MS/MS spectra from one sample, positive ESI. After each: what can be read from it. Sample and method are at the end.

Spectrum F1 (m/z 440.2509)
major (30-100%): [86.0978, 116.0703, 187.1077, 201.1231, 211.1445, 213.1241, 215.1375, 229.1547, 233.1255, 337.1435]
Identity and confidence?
Ion C20H34N5O6+, likely [M+H]+ of C20H33N5O6; structure open. This scan alone may not settle the call. It comes off at 192 s.
Peaks: 86.0978 C5H12N+; 116.0703 C5H10NO2+; 187.1077 C8H15N2O3+; 201.1231 C9H17N2O3+; 211.1445 C11H19N2O2+; 213.1241 C10H17N2O3+; 229.1547 C11H21N2O3+; 233.1255 C8H17N4O4+; 337.1435 C16H21N2O6+
Chance of each structure for C20H33N5O6 [M+H]+: 0.06 CCC(C)C(NC(=O)C1CCCN1C(=O)C1CCCN1C(=O)C(N)CC(N)=O)C(=O)O (in silico); 0.04 CC(C)CC(NC(=O)C1CCCN1C(=O)C1CCCN1C(=O)C(N)CC(N)=O)C(=O)O (in silico); 0.90 not listed

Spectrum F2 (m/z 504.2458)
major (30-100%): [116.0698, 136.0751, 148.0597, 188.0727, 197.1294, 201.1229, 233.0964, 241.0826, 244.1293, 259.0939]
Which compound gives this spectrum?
By mass alone: 116.0698 C5H10NO2+. It comes off at 173 s.

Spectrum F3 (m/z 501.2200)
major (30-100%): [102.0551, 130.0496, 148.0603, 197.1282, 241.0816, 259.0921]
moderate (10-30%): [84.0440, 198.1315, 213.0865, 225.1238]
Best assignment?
Ion C21H33N4O10+, likely [M+H]+ of C21H32N4O10; structure open. Likely class: Polypeptides. It comes off at 176 s.
Peaks: 84.0440 C4H6NO+; 102.0551 C4H8NO2+; 130.0496 C5H8NO3+; 148.0603 C5H10NO4+; 197.1282 C10H17N2O2+; 213.0865 C9H13N2O4+; 225.1238 C11H17N2O3+; 241.0816 C10H13N2O5+; 259.0921 C10H15N2O6+
Chance of each structure for C21H32N4O10 [M+H]+: 0.06 CCC(C)C(NC(=O)C1CCC(=O)N1)C(=O)NC(CCC(=O)O)C(=O)NC(CCC(=O)O)C(=O)O (in silico); 0.06 CC(C)CC(NC(=O)C1CCC(=O)N1)C(=O)NC(CCC(=O)O)C(=O)NC(CCC(=O)O)C(=O)O (in silico); 0.88 not listed

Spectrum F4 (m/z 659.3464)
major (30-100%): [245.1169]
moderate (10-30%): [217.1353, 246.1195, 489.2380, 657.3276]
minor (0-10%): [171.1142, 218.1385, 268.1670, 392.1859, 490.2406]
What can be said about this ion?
[M+H]+ of C32H46N6O9; probably CC(NC(=O)C(N)C(C)C)C(=O)N1CCCC1C(=O)NC(Cc1ccccc1)C(=O)N1CCCC1C(=O)NC(CCC(=O)O)C(=O)O or a near isomer. Likely class: Carboxylic acids and derivatives. This scan alone may not settle the call. It comes off at 203 s.
Peaks: 171.1142 C8H15N2O2+; 217.1353 C13H17N2O+
Chance of each structure for C32H46N6O9 [M+H]+: 0.73 CC(NC(=O)C(N)C(C)C)C(=O)N1CCCC1C(=O)NC(Cc1ccccc1)C(=O)N1CCCC1C(=O)NC(CCC(=O)O)C(=O)O; 0.27 not listed

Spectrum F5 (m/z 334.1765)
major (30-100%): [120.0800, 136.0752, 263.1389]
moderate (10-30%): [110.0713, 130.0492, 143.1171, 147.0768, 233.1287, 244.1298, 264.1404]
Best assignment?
[M+H]+ of C17H23N3O4; a weak lead is Ala-Pro-Phe, CC(N)C(=O)N1CCCC1C(=O)NC(Cc1ccccc1)C(=O)O or something close to it. It comes off at 171 s.
Peaks: 110.0713 C5H8N3+; 120.0800 C8H10N+; 130.0492 C5H8NO3+; 136.0752 C8H10NO+; 143.1171 C7H15N2O+; 147.0768 C5H11N2O3+; 233.1287 C13H17N2O2+; 244.1298 C10H18N3O4+ loss of C7H6; 263.1389 C14H19N2O3+ loss of C3H5NO
Chance of each structure for C17H23N3O4 [M+H]+: 0.40 Ala-Pro-Phe, CC(N)C(=O)N1CCCC1C(=O)NC(Cc1ccccc1)C(=O)O; 0.60 not listed

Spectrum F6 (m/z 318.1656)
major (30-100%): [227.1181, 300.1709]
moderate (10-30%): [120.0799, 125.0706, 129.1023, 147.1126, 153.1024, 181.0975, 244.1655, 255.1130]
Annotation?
Ion C13H24N3O6+, likely [M+H]+ of C13H23N3O6; structure open. This scan alone may not settle the call. It comes off at 157 s.
Peaks: 120.0799 C8H10N+; 125.0706 C6H9N2O+; 129.1023 C6H13N2O+; 147.1126 C6H15N2O2+; 153.1024 C8H13N2O+; 181.0975 C9H13N2O2+; 244.1655 C11H22N3O3+ loss of C2H2O3

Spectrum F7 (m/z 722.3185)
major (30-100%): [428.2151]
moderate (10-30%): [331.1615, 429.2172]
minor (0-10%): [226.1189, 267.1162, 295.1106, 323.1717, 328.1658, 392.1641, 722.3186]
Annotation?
Ion C32H48N7O10S+, likely [M+H]+ of C32H47N7O10S; structure open. It comes off at 186 s.
Chance of each structure for C32H47N7O10S [M+H]+: 0.20 CS(=O)CCC(N)C(=O)NC(Cc1ccccc1)C(=O)N1CCCC1C(=O)N1CCCC1C(=O)NC(CCC(N)=O)C(=O)NC(CO)C(=O)O (in silico); 0.80 not listed

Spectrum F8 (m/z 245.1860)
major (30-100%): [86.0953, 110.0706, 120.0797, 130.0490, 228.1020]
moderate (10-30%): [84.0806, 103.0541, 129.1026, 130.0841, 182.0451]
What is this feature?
Best ion formula, uncertain: C12H25N2O3+. Likely class: Carboxylic acids and derivatives. This scan alone may not settle the call. It comes off at 150 s.
Peaks: 84.0806 C5H10N+; 86.0953 C5H12N+; 103.0541 C8H7+; 120.0797 C8H10N+; 129.1026 C6H13N2O+; 130.0490 C5H8NO3+

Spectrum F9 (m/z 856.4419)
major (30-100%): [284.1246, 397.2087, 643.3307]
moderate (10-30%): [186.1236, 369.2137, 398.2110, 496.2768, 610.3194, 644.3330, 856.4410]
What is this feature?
Ion C37H62N9O14+, likely [M+H]+ of C37H61N9O14; structure open. Likely class: Carboxylic acids and derivatives. It comes off at 190 s.
Peaks: 186.1236 C8H16N3O2+; 856.4410 C37H62N9O14+ precursor
Chance of each structure for C37H61N9O14 [M+H]+: 0.07 CCC(C)C(NC(=O)C(CCC(=O)O)NC(=O)CNC(=O)C1CCCN1C(=O)C(NC(=O)C(N)CC(N)=O)C(C)C)C(=O)NC(C(=O)NC(CCC(=O)O)C(=O)O)C(C)C (in silico); 0.04 CC(C)CC(NC(=O)C(CCC(=O)O)NC(=O)CNC(=O)C1CCCN1C(=O)C(NC(=O)C(N)CC(N)=O)C(C)C)C(=O)NC(C(=O)NC(CCC(=O)O)C(=O)O)C(C)C (in silico); 0.89 not listed

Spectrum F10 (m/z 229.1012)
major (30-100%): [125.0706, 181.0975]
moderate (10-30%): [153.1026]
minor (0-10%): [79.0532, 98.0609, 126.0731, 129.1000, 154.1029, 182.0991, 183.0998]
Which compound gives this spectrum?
[M+H]+ of C10H16N2O2S; a weak lead is cyclo(methionylpropyl), CSCCC1NC(=O)C2CCCN2C1=O or something close to it. It comes off at 171 s.
Peaks: 125.0706 C6H9N2O+; 153.1026 C8H13N2O+ loss of C2H4OS; 181.0975 C9H13N2O2+ loss of CH4S
Chance of each structure for C10H16N2O2S [M+H]+: 0.59 cyclo(methionylpropyl), CSCCC1NC(=O)C2CCCN2C1=O; 0.41 not listed

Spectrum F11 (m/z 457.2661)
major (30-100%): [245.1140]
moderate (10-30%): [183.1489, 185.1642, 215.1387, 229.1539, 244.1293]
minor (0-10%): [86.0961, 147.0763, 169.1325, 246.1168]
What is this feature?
Ion C21H37N4O7+, likely [M+H]+ of C21H36N4O7; structure open. It comes off at 160 s.
Peaks: 86.0961 C5H12N+; 147.0763 C5H11N2O3+; 169.1325 C9H17N2O+; 183.1489 C10H19N2O+; 185.1642 C10H21N2O+; 215.1387 C10H19N2O3+; 229.1539 C11H21N2O3+; 244.1293 C10H18N3O4+; 245.1140 C10H17N2O5+

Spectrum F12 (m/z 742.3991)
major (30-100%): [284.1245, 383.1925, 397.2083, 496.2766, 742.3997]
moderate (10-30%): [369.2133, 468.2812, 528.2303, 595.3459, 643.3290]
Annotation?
[M+H]+ of C33H55N7O12; a weak lead is CCC(C)C(NC(=O)C(CCC(=O)O)NC(=O)CNC(=O)C1CCCN1C(=O)C(N)C(C)C)C(=O)NC(C(=O)NC(CCC(=O)O)C(=O)O)C(C)C or something close to it. It comes off at 186 s.
Peaks: 643.3290 C28H47N6O11+ loss of C5H9NO; 742.3997 C33H56N7O12+ precursor
Chance of each structure for C33H55N7O12 [M+H]+: 0.61 CCC(C)C(NC(=O)C(CCC(=O)O)NC(=O)CNC(=O)C1CCCN1C(=O)C(N)C(C)C)C(=O)NC(C(=O)NC(CCC(=O)O)C(=O)O)C(C)C; 0.03 CC(C)CC(NC(=O)C(CCC(=O)O)NC(=O)CNC(=O)C1CCCN1C(=O)C(N)C(C)C)C(=O)NC(C(=O)NC(CCC(=O)O)C(=O)O)C(C)C (in silico); 0.36 not listed

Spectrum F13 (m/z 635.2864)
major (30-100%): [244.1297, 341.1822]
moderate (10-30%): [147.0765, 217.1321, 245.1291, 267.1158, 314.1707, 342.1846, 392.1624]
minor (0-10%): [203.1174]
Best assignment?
Ion C29H43N6O8S+, likely [M+H]+ of C29H42N6O8S; structure open. It comes off at 190 s.
Peaks: 147.0765 C5H11N2O3+; 203.1174 C12H15N2O+; 244.1297 C10H18N3O4+
Chance of each structure for C29H42N6O8S [M+H]+: 0.07 CSCCC(N)C(=O)NC(Cc1ccc(O)cc1)C(=O)N1CCCC1C(=O)N1CCCC1C(=O)NC(CCC(N)=O)C(=O)O (in silico); 0.04 CSCCC(NC(=O)C(N)Cc1ccc(O)cc1)C(=O)N1CCCC1C(=O)N1CCCC1C(=O)NC(CCC(N)=O)C(=O)O (in silico); 0.89 not listed

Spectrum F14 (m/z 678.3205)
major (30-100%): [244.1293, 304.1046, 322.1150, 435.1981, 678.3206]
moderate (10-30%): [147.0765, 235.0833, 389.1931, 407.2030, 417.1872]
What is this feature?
Best ion formula, uncertain: C29H44N9O10+. It comes off at 153 s.
Peaks: 147.0765 C5H11N2O3+; 678.3206 C29H44N9O10+ precursor

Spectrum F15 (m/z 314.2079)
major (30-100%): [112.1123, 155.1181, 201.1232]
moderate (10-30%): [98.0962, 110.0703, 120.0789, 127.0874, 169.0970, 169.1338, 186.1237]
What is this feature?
The ion is C15H28N3O4+. Likely class: Carboxylic acids and derivatives. This scan alone may not settle the call. It comes off at 184 s.
Peaks: 98.0962 C6H12N+; 110.0703 C5H8N3+; 112.1123 C7H14N+; 127.0874 C6H11N2O+; 155.1181 C8H15N2O+; 169.0970 C8H13N2O2+; 169.1338 C9H17N2O+; 186.1237 C8H16N3O2+; 201.1232 C9H17N2O3+

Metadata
Source given for the study: environmental samples
Acquired on: maXis
Preparation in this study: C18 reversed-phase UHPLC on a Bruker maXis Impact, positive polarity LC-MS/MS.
Setting: cave
Material: bacterial isolate
Data set: Cave Bacteria Metabolic Profiling
Accession: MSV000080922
